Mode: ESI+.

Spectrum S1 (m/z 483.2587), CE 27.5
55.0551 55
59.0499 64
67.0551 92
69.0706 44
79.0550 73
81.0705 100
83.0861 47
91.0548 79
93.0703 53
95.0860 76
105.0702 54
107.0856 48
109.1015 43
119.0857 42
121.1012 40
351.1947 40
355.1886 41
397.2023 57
By mass alone: 121.1012 C9H13+, 119.0857 C9H11+, 109.1015 C8H13+, 107.0856 C8H11+, 105.0702 C8H9+, 95.0860 C7H11+, 93.0703 C7H9+, 91.0548 C7H7+, 83.0861 C6H11+, 81.0705 C6H9+.

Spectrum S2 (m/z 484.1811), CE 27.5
70.0658 3
72.0815 19 C4H10N+
85.0290 2
90.0919 5 C4H12NO+
91.0546 4 C7H7+
119.0493 15 C8H7O+
147.0439 100 C9H7O2+
236.1280 38 C13H18NO3+
Tentative composition C22H30NO11+.

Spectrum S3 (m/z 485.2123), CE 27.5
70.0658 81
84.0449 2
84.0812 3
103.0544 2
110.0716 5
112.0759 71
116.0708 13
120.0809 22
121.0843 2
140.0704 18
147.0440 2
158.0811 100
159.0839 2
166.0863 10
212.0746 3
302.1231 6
By mass alone: 158.0811 C7H12NO3+, 120.0809 C8H10N+, 116.0708 C5H10NO2+, 112.0759 C6H10NO+.

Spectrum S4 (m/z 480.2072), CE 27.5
55.0549 3
69.0343 5 C4H5O+
70.0658 5 C4H8N+
71.0498 6 C4H7O+
81.0704 9 C6H9+
83.0859 4
85.0290 13 C4H5O2+
91.0546 6 C7H7+
97.0289 4
108.0813 4
109.0651 10 C7H9O+
126.0913 40 C7H12NO+
127.0755 11 C7H11O2+
154.0860 100 C8H12NO2+
155.0700 19 C8H11O3+
172.0966 83 C8H14NO3+
316.1389 8 C14H22NO7+
334.1494 15 C14H24NO8+
C20H34NO12+; most likely C20H33NO12 as [M+H]+. No structure assigned.

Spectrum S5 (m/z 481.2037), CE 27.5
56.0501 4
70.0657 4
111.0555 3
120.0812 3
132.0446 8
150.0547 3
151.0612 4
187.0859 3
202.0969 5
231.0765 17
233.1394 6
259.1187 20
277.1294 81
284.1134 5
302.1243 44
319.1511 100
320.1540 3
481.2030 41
Losses from the precursor: C6H10O5 to 319.1511.

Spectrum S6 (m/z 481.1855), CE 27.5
69.9447 3
94.0417 3
122.0364 8
137.0596 100 C8H9O2+
161.0593 3
165.0698 2
194.0728 4
221.0601 2
222.0676 2
237.0911 2
265.0857 7 C17H13O3+
285.1122 8 C17H17O4+
297.1125 8 C18H17O4+
421.1628 2
433.1646 3
C27H29O8+; most likely C27H28O8 as [M+H]+. No structure assigned.

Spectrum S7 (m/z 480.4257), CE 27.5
57.0342 5 C3H5O+
57.0707 100 C4H9+
59.0500 61 C3H7O+
69.0705 4
71.0863 73 C5H11+
85.1018 67 C6H13+
94.1064 4
99.1174 9 C7H15+
100.9092 4
113.1330 5 C8H17+
117.0911 15 C6H13O2+
155.1794 10 C11H23+
175.1333 5 C9H19O3+
213.2208 10 C14H29O+
271.2632 8
356.8633 3
410.2961 4
428.2296 4
C26H58NO6+; most likely C26H54O6 as [M+NH4]+. No structure assigned.
Possible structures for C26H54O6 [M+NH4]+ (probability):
0.06 CCCCCCCCCCCCOCC(C)OCC(C)OCC(C)OCC(C)OCCO (in silico)
0.05 CCCCCCCCCCCOCC(C)OCC(C)OCC(C)OCC(C)OCC(C)O (in silico)
0.89 other

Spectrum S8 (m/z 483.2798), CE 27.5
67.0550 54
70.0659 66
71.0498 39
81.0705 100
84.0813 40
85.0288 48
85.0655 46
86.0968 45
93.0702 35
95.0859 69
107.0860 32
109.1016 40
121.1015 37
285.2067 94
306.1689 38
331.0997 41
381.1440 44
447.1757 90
By mass alone: 121.1015 C9H13+, 109.1016 C8H13+, 107.0860 C8H11+, 95.0859 C7H11+, 93.0702 C7H9+, 86.0968 C5H12N+, 85.0288 C4H5O2+, 84.0813 C5H10N+.

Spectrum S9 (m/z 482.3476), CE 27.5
55.0550 27 C4H7+
57.0707 43 C4H9+
67.0549 37 C5H7+
81.0706 38 C6H9+
83.0861 32 C6H11+
89.0603 46
91.0546 24 C7H7+
95.0496 30 C6H7O+
95.0861 22 C7H11+
105.0703 32 C8H9+
107.0857 27 C8H11+
117.0547 35 C5H9O3+
133.0860 34
145.1010 22 C11H13+
163.1119 32 C11H15O+
223.1323 22
275.2000 100
293.2111 56 C18H29O3+
Ion formula C27H48NO6+; adduct and structure open.

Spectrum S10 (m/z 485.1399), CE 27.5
53.0394 10 C4H5+
69.0342 22 C4H5O+
70.0127 5
71.0499 4 C4H7O+
81.0341 29 C5H5O+
85.0290 10 C4H5O2+
87.0083 18 C3H3O3+
97.0288 43 C5H5O2+
99.0443 9 C5H7O2+
105.0185 13 C3H5O4+
109.0286 48 C6H5O2+
116.0496 11 C8H6N+
127.0390 100 C6H7O3+
145.0495 5 C6H9O4+
159.0286 7 C6H7O5+
213.0394 14 C9H9O6+
231.0497 17 C9H11O7+
317.0506 8 C12H13O10+
Tentative composition C20H25N2O12+.

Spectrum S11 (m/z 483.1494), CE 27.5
70.0659 3
84.0814 2
85.0289 3
91.0547 9 C7H7+
95.0496 2
119.0493 23 C8H7O+
147.0439 100 C9H7O2+
165.0546 3
228.0321 3
483.1546 2 precursor
Tentative composition C22H27O12+.

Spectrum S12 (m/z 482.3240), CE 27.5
57.0707 4
70.0659 3
71.0862 3
72.0815 100 C4H10N+
90.0919 4
170.0576 5 C4H13NO4P+
313.2734 21 C19H37O3+
464.3145 3
482.3241 2 precursor
Tentatively CCCCCCCCCCCCCCCC(=O)OCC(O)COP(=O)(O)OCCN(C)C or a related isomer (C23H48NO7P, [M+H]+).
Possible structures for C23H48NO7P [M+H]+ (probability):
0.53 CCCCCCCCCCCCCCCC(=O)OCC(O)COP(=O)(O)OCCN(C)C
0.03 CCCCCCCCCCCCCCCC(=O)OC(CO)COP(=O)(O)OCCN(C)C (in silico)
0.44 other

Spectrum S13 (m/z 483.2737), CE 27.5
69.0706 5 C5H9+
81.0704 4
95.0496 4 C6H7O+
105.0338 42 C7H5O+
107.0859 3
123.1170 11 C9H15+
135.1168 4
151.0391 5 C8H7O3+
165.0547 10 C9H9O3+
179.0338 56 C9H7O4+
197.0444 46 C9H9O5+
221.1171 3
257.0807 100 C15H13O4+
287.1632 5
325.1436 13 C20H21O4+
379.1902 21 C24H27O4+
391.1891 5
397.2013 4 C24H29O5+ loss of C5H10O
C29H39O6+; most likely C29H38O6 as [M+H]+. No structure assigned.

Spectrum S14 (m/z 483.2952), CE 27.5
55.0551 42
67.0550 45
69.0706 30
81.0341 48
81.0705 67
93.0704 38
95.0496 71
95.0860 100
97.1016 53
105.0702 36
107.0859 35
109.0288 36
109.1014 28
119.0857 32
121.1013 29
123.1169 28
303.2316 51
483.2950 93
Candidate ion formulas, none certain: C26H43O8+ (score 0.88, explains 85%). If C26H43O8+: peaks explained: 303.2316 C20H31O2+, 123.1169 C9H15+, 121.1013 C9H13+, 119.0857 C9H11+, 109.1014 C8H13+, 109.0288 C6H5O2+, 107.0859 C8H11+, 105.0702 C8H9+, 97.1016 C7H13+, 95.0860 C7H11+, 95.0496 C6H7O+, 93.0704 C7H9+, 81.0705 C6H9+, 81.0341 C5H5O+, 69.0706 C5H9+, 67.0550 C5H7+, 55.0551 C4H7+.

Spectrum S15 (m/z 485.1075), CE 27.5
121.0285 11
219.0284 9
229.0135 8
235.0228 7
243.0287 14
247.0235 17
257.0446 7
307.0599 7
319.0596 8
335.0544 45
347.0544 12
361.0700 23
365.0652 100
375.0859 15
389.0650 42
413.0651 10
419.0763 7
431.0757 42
C24H21O11+; most likely C24H20O11 as [M+H]+. No structure assigned.

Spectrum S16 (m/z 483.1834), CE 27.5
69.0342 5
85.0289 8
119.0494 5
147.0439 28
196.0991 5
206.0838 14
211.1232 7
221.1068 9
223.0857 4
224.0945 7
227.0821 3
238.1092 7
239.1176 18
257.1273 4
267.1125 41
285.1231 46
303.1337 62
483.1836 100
By mass alone: 85.0289 C4H5O2+.

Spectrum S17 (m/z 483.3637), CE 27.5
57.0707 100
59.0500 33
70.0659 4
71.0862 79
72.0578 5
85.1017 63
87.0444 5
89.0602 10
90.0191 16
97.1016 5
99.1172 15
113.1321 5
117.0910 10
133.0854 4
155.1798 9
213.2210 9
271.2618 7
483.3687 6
By mass alone: 155.1798 C11H23+, 117.0910 C6H13O2+, 99.1172 C7H15+, 89.0602 C4H9O2+, 85.1017 C6H13+.

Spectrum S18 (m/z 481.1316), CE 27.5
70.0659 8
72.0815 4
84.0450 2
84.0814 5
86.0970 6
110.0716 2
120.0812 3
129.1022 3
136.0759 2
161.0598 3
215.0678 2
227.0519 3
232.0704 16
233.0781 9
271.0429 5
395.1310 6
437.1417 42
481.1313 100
By mass alone: 129.1022 C6H13N2O+, 120.0812 C8H10N+, 110.0716 C5H8N3+, 86.0970 C5H12N+, 84.0814 C5H10N+, 84.0450 C4H6NO+.

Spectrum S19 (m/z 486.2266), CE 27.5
67.0550 30 C5H7+
76.0222 52 C2H6NS+
81.0705 36 C6H9+
84.0449 23 C4H6NO+
93.0703 18 C7H9+
95.0860 71 C7H11+
105.0702 20 C8H9+
107.0858 22 C8H11+
109.1015 32 C8H13+
119.0857 23 C9H11+
123.0805 20 C8H11O+
161.1326 42 C12H17+
162.0220 34 C5H8NO3S+
179.0484 63 C5H11N2O3S+
179.1429 100 C12H19O+
233.0588 20
308.0906 25 C15H16O7+•
411.1945 24 C20H31N2O5S+ loss of C2H5NO2
C22H36N3O7S+; most likely C22H35N3O7S as [M+H]+. No structure assigned. Class: Carboxylic acids and derivatives.
Possible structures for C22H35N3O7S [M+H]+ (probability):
0.11 CCCCCCCC=CC=CC(=O)NC(CCC(=O)NC(CS)C(=O)NCC(=O)O)C(=O)O (in silico)
0.03 CCCCCC=CC=CC(CC=O)SCC(NC(=O)CCC(N)C(=O)O)C(=O)NCC(=O)O (in silico)
0.86 other

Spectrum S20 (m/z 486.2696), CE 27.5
55.0185 34 C3H3O+
55.0550 50 C4H7+
67.0549 63 C5H7+
69.0706 52 C5H9+
72.0813 42
79.0549 35 C6H7+
81.0703 100 C6H9+
85.0289 34 C4H5O2+
91.0547 67 C7H7+
93.0703 58 C7H9+
95.0859 45 C7H11+
105.0703 58 C8H9+
107.0859 51 C8H11+
109.0651 34 C7H9O+
119.0856 54 C9H11+
147.1167 65 C11H15+
165.1276 33 C11H17O+
433.2227 47 C24H33O7+ loss of 2 H2O + NH3
Tentative composition C24H40NO9+.

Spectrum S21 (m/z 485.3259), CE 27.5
69.0707 10 C5H9+
81.0706 10 C6H9+
123.1170 27 C9H15+
135.0439 8 C8H7O2+
135.0802 9 C9H11O+
161.0596 15 C10H9O2+
163.0389 27 C9H7O3+
175.0753 19 C11H11O2+
181.0495 20 C9H9O4+
203.0702 100 C12H11O3+
219.1015 83 C13H15O3+
221.0808 68 C12H13O4+
275.1635 24
277.1435 49 C16H21O4+
285.1482 14 C18H21O3+
341.2109 36 C22H29O3+
343.1902 73 C21H27O4+
345.2060 9 C21H29O4+
C30H45O5+; most likely C30H44O5 as [M+H]+. No structure assigned.

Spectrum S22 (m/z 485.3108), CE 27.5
55.0550 19 C4H7+
67.0550 21 C5H7+
69.0706 28 C5H9+
81.0341 21 C5H5O+
81.0705 68 C6H9+
93.0703 30 C7H9+
95.0860 50 C7H11+
105.0702 21 C8H9+
107.0858 38 C8H11+
109.1014 30 C8H13+
119.0856 20 C9H11+
121.1013 23 C9H13+
123.1169 37 C9H15+
133.1011 18 C10H13+
149.1324 24 C11H17+
267.0649 100
305.2473 31 C20H33O2+
333.0754 65
Tentative composition C26H45O8+.

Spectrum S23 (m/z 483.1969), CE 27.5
69.0341 6 C4H5O+
85.0290 11 C4H5O2+
110.0968 5 C7H12N+
138.0914 25 C8H12NO+
156.0655 18 C7H10NO3+
166.0862 35 C9H12NO2+
206.0839 12 C14H10N2+•
221.1075 5 C15H13N2+
234.1120 5 C13H16NO3+
239.1182 11 C15H15N2O+
262.1071 9 C14H16NO4+
267.1126 26
272.1160 9
276.1229 11 C15H18NO4+
285.1230 28 C16H17N2O3+
303.1339 25 C16H19N2O4+
304.1172 11
321.1442 100 C16H21N2O5+
C22H31N2O10+; most likely C22H30N2O10 as [M+H]+. No structure assigned.

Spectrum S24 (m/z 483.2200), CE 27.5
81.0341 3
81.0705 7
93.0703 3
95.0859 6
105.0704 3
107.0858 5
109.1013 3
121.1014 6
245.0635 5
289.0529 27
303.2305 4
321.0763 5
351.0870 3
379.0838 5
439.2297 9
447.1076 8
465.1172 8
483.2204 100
By mass alone: 121.1014 C9H13+, 109.1013 C8H13+, 107.0858 C8H11+, 105.0704 C8H9+, 95.0859 C7H11+, 93.0703 C7H9+, 81.0705 C6H9+, 81.0341 C5H5O+.

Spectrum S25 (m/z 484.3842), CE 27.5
57.0707 52 C4H9+
59.0500 16 C3H7O+
69.0706 3
71.0863 100 C5H11+
85.1017 54 C6H13+
87.0445 3
89.0602 77 C4H9O2+
103.0761 4 C5H11O2+
107.0704 3
127.1482 6 C9H19+
133.0860 46 C6H13O3+
177.1121 25 C8H17O4+
185.1903 9 C12H25O+
229.2158 4
239.1484 3
283.1748 25 C12H27O7+
327.2009 2
467.3571 5
Tentatively CCCCCCCCCCOCCOCCOCCOCCOCCOCCOCCO or a related isomer (C24H50O8, [M+NH4]+). Class: Organooxygen compounds.
Possible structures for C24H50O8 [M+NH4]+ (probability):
0.65 CCCCCCCCCCOCCOCCOCCOCCOCCOCCOCCO
0.35 other

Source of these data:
Organism listed for the study: Passiflora edulis
Mass spectrometer: Q Exactive
Dataset: Reference metabolome of Passiflora edulis, several tissues, redundant spectra removed
